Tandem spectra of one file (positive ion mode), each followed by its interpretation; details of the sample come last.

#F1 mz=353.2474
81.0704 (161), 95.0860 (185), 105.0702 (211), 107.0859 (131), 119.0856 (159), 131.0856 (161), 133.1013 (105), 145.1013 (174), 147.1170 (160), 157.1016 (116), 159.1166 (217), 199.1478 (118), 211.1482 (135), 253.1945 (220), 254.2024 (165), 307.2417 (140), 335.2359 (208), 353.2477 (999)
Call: Ion formula C24H33O2+; adduct and structure open. Likely class: Steroids and steroid derivatives. Possibly formed in the source. RT = 10.4 min.
Annotated peaks: m/z 353.2477 precursor | m/z 307.2417 C23H31+ | m/z 211.1482 C16H19+ | m/z 199.1478 C15H19+ | m/z 159.1166 C12H15+ | m/z 157.1016 C12H13+ | m/z 147.1170 C11H15+ | m/z 145.1013 C11H13+ | m/z 133.1013 C10H13+ | m/z 131.0856 C10H11+ | m/z 119.0856 C9H11+ | m/z 107.0859 C8H11+ | m/z 105.0702 C8H9+ | m/z 95.0860 C7H11+ | m/z 81.0704 C6H9+

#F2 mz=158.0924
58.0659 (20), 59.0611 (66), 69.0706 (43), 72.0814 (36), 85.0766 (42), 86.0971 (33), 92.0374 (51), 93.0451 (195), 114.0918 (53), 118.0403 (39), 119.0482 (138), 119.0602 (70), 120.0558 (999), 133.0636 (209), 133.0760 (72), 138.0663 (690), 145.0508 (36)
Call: Ion formula probably C6H12N3O2+. RT = 10.4 min

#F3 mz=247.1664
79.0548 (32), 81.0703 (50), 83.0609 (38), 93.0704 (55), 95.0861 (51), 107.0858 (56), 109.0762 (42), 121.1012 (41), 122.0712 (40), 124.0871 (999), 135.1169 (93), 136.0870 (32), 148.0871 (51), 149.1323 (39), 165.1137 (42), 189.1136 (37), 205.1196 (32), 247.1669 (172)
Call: Ion formula probably C12H19N6+. RT = 10.4 min.
Annotated peaks: m/z 247.1669 precursor | m/z 165.1137 C8H13N4+ | m/z 148.0871 C8H10N3+ | m/z 124.0871 C6H10N3+ | m/z 122.0712 C6H8N3+ | m/z 109.0762 C6H9N2+ | m/z 107.0858 C8H11+ | m/z 95.0861 C7H11+ | m/z 93.0704 C7H9+ | m/z 81.0703 C6H9+

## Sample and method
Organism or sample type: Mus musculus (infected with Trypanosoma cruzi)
Mass spectrometer: Q Exactive
Study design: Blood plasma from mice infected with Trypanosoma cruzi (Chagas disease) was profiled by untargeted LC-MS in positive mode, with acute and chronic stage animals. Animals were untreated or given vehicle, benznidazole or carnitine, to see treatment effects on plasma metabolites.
Latitude and longitude as deposited: 35.19 N, 97.44 W
Method: polar C18, positive mode, Q Exactive
Treatment: benznidazole
Health: acute Chagas disease
Extract: methanol (100%)
Material: blood plasma
Project: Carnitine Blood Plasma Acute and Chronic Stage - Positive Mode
